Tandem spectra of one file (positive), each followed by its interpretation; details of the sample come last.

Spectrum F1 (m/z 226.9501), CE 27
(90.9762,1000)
Probably not a sample metabolite as such: salt cluster ion, C3HO4F3Na3+. Confidence 0.97. Observed at 402 s.

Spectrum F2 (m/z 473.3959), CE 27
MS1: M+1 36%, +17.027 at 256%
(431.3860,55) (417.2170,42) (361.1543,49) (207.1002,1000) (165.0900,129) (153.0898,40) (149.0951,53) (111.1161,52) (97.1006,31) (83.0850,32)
[M+H]+ of C31H52O3; a weak lead is alpha-TOCHOPHERYL ACETATE, CC(=O)Oc1c(C)c(C)c2c(c1C)CCC(C)(CCCC(C)CCCC(C)CCCC(C)C)O2 or something close to it. Class: Prenol lipids. Confidence 0.69. Observed at 409 s.
Ranked candidates for C31H52O3 [M+H]+: alpha-TOCHOPHERYL ACETATE, CC(=O)Oc1c(C)c(C)c2c(c1C)CCC(C)(CCCC(C)CCCC(C)CCCC(C)C)O2 (0.69); something else (0.31)
Peak assignments: 111.1161 C8H15+; 149.0951 C10H13O+; 153.0898 C9H13O2+; 165.0900 C10H13O2+; 207.1002 C12H15O3+; 431.3860 C29H51O2+ (loss of C2H2O)

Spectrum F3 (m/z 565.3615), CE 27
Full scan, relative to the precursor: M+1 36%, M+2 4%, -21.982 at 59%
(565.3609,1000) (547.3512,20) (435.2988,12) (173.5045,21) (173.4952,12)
Likely formula C29H54N2O5S ([M+Na]+, ion C29H54N2NaO5S+). Class: Fatty Acyls. Another ion of the same compound would help confirm this. Confidence 0.89. Observed at 412 s.
Peak assignments: 547.3512 C29H52N2NaO4S+ (loss of H2O); 565.3609 C29H54N2NaO5S+ precursor

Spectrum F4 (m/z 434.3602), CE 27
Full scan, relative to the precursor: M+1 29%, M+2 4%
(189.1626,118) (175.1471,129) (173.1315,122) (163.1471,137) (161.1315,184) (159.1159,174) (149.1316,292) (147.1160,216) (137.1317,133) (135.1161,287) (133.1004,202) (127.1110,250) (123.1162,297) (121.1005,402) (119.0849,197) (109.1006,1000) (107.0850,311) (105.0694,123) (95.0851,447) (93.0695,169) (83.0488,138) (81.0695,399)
Likely formula C27H44O3 ([M+NH4]+, ion C27H48NO3+). Class: Prenol lipids. Confidence 0.75. Observed at 437 s.
Ranked candidates for C27H44O3 [M+NH4]+: Secalciferol, C=C1CCC(O)CC1=CC=C1CCCC2(C)C1CCC2C(C)CCC(O)C(C)(C)O (0.11); something else (0.89)
Peak assignments: 81.0695 C6H9+; 83.0488 C5H7O+; 93.0695 C7H9+; 95.0851 C7H11+; 105.0694 C8H9+; 107.0850 C8H11+; 109.1006 C8H13+; 119.0849 C9H11+; 121.1005 C9H13+; 123.1162 C9H15+; 127.1110 C8H15O+; 133.1004 C10H13+; 135.1161 C10H15+; 137.1317 C10H17+; 147.1160 C11H15+; 149.1316 C11H17+; 159.1159 C12H15+; 161.1315 C12H17+; 163.1471 C12H19+; 173.1315 C13H17+; 175.1471 C13H19+; 189.1626 C14H21+

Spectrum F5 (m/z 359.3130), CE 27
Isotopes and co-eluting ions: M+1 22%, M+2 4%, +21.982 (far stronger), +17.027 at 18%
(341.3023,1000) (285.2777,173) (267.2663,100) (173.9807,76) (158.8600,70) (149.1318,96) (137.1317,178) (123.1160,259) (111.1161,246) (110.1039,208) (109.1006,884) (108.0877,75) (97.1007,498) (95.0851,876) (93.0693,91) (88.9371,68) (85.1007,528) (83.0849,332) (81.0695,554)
Likely the lipid MG 18:0 (C21H42O4, [M+H]+). Confidence 0.78. Observed at 445 s.
Peak assignments: 81.0695 C6H9+; 83.0849 C6H11+; 85.1007 C6H13+; 93.0693 C7H9+; 95.0851 C7H11+; 97.1007 C7H13+; 109.1006 C8H13+; 111.1161 C8H15+; 123.1160 C9H15+; 137.1317 C10H17+; 149.1318 C11H17+; 267.2663 C18H35O+ (loss of C3H8O3); 285.2777 C18H37O2+ (loss of C3H6O2); 341.3023 C21H41O3+ (loss of H2O)

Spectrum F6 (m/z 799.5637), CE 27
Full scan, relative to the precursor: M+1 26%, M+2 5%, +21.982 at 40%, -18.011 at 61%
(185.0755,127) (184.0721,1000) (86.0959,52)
Likely the lipid PC 36:4;O (C44H80NO9P, [M+H]+). The selected precursor is its M+1 isotope peak. Confidence 0.75. Observed at 448 s.

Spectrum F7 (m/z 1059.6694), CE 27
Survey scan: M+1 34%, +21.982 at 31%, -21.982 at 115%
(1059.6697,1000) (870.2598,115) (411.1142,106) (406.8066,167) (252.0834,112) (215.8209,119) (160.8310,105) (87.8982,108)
Best ion formula, uncertain: C53H93N7NaO13+. The selected precursor is its M+1 isotope peak. Observed at 450 s.

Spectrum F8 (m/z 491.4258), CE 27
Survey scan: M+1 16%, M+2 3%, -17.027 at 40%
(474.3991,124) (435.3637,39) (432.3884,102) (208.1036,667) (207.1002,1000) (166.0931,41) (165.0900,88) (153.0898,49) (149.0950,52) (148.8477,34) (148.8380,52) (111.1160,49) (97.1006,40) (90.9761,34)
[M+NH4]+ of C31H52O3; a weak lead is alpha-TOCHOPHERYL ACETATE, CC(=O)Oc1c(C)c(C)c2c(c1C)CCC(C)(CCCC(C)CCCC(C)CCCC(C)C)O2 or something close to it. Class: Prenol lipids. The selected precursor is its M+1 isotope peak. Confidence 0.57. Observed at 453 s.

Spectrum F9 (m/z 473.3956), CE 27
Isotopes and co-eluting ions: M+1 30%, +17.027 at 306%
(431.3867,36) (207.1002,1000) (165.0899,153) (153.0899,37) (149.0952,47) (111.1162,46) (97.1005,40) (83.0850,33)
[M+H]+ of C31H52O3; a weak lead is alpha-TOCHOPHERYL ACETATE, CC(=O)Oc1c(C)c(C)c2c(c1C)CCC(C)(CCCC(C)CCCC(C)CCCC(C)C)O2 or something close to it. Class: Prenol lipids. Confidence 0.69. Observed at 466 s.
Ranked candidates for C31H52O3 [M+H]+: alpha-TOCHOPHERYL ACETATE, CC(=O)Oc1c(C)c(C)c2c(c1C)CCC(C)(CCCC(C)CCCC(C)CCCC(C)C)O2 (0.69); something else (0.31)
Peak assignments: 97.1005 C7H13+; 111.1162 C8H15+; 149.0952 C10H13O+; 165.0899 C10H13O2+; 207.1002 C12H15O3+

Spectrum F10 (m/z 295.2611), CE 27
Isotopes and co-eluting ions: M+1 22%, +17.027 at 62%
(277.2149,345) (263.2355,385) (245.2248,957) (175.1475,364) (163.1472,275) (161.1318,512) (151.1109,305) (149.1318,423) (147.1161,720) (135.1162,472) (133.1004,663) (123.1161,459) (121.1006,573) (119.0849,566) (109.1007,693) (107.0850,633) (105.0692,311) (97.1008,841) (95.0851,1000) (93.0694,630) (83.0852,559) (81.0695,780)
Likely formula C19H34O2 ([M+H]+, ion C19H35O2+). Class: Fatty Acyls. Confidence 0.82. Observed at 467 s.
Peak assignments: 81.0695 C6H9+; 83.0852 C6H11+; 93.0694 C7H9+; 95.0851 C7H11+; 97.1008 C7H13+ (loss of C12H22O2); 105.0692 C8H9+ (loss of C11H26O2); 107.0850 C8H11+ (loss of C11H24O2); 109.1007 C8H13+ (loss of C11H22O2); 119.0849 C9H11+ (loss of C10H24O2); 121.1006 C9H13+ (loss of C10H22O2); 123.1161 C9H15+ (loss of C10H20O2); 133.1004 C10H13+ (loss of C9H22O2); 135.1162 C10H15+ (loss of C9H20O2); 147.1161 C11H15+ (loss of C8H20O2); 149.1318 C11H17+ (loss of C8H18O2); 151.1109 C10H15O+ (loss of C9H20O); 161.1318 C12H17+ (loss of C7H18O2); 163.1472 C12H19+ (loss of C7H16O2); 245.2248 C18H29+ (loss of CH6O2); 263.2355 C18H31O+ (loss of CH4O)

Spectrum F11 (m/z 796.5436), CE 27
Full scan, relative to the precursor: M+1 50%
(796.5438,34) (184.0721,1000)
Likely formula C44H78NO9P ([M+H]+, ion C44H79NO9P+). Class: Glycerophospholipids. Confidence 0.78. Observed at 477 s.
Peak assignments: 184.0721 C5H15NO4P+; 796.5438 C44H79NO9P+ precursor

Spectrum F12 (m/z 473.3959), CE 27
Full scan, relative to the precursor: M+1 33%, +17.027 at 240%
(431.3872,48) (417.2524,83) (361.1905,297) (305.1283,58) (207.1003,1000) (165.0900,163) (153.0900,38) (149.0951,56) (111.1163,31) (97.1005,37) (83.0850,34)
[M+H]+ of C31H52O3; a weak lead is alpha-TOCHOPHERYL ACETATE, CC(=O)Oc1c(C)c(C)c2c(c1C)CCC(C)(CCCC(C)CCCC(C)CCCC(C)C)O2 or something close to it. Class: Prenol lipids. Confidence 0.68. Observed at 499 s.
Ranked candidates for C31H52O3 [M+H]+: alpha-TOCHOPHERYL ACETATE, CC(=O)Oc1c(C)c(C)c2c(c1C)CCC(C)(CCCC(C)CCCC(C)CCCC(C)C)O2 (0.68); something else (0.32)
Peak assignments: 149.0951 C10H13O+; 165.0900 C10H13O2+; 207.1003 C12H15O3+; 431.3872 C29H51O2+ (loss of C2H2O)

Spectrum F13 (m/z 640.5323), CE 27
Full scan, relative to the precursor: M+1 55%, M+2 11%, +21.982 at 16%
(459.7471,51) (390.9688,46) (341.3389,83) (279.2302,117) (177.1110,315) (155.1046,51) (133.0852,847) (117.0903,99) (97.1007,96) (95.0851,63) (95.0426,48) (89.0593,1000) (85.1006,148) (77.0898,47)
[M+NH4]+ of C34H70O9; a weak lead is CCCCCCCCCCCCCCCCCCOCCOCCOCCOCCOCCOCCOCCOCCO or something close to it. Class: Organooxygen compounds. Confidence 0.60. Observed at 501 s.
Ranked candidates for C34H70O9 [M+NH4]+: CCCCCCCCCCCCCCCCCCOCCOCCOCCOCCOCCOCCOCCOCCO (0.60); something else (0.40)
Peak assignments: 85.1006 C6H13+; 95.0851 C7H11+; 97.1007 C7H13+; 117.0903 C6H13O2+; 155.1046 C9H15O2+; 279.2302 C18H31O2+; 341.3389 C22H45O2+

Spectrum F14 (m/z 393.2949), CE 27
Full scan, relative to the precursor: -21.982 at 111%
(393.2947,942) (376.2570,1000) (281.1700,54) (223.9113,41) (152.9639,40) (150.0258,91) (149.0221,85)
Composition C22H42NaO4+; not identified further. A better scan would help confirm this. Observed at 503 s.

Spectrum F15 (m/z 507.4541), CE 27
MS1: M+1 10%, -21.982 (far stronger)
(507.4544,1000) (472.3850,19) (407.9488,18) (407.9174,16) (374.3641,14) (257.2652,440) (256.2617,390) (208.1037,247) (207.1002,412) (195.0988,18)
Best ion formula, uncertain: C31H59N2O3+. Another ion of the same compound would help confirm this. Confidence 0.89. Observed at 505 s.
Peak assignments: 195.0988 C11H15O3+; 207.1002 C12H15O3+; 256.2617 C16H34NO+; 507.4544 C31H59N2O3+ precursor

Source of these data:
Source: Helicoverpa armigera
Acquired on: Thermo Fusion Tribrid Orbitrap
Study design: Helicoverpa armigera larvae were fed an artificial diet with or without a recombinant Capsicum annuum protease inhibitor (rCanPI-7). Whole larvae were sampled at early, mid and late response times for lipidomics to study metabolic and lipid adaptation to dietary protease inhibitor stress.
Medium: artificial diet
Time: mid response (12-24 h)
Method: positive mode
Material: whole larvae
Treatment: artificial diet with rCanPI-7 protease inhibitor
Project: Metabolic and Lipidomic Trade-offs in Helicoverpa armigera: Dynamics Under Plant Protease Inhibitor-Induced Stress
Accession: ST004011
